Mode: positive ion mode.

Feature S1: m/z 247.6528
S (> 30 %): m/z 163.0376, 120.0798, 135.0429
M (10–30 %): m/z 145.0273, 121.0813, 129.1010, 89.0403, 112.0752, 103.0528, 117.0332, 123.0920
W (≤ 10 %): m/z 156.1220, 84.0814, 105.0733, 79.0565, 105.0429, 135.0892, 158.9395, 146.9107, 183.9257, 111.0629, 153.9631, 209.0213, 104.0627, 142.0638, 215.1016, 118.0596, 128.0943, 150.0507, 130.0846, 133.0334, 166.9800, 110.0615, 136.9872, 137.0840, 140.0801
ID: No formula scored well. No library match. Observed at 3.4 min.

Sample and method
Species: Solanum tuberosum
Acquired on: maXis Impact
Preparation in this study: Potato samples processed by six cooking methods, extracted, 5 ul injected on C18 reversed-phase UHPLC, Bruker maXis Impact, positive-mode LC-MS/MS.
Method: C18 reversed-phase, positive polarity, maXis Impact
Strain: Russet Burbank
Treatment: Microwaved
Flesh color: White
Material: potato tuber
Dataset: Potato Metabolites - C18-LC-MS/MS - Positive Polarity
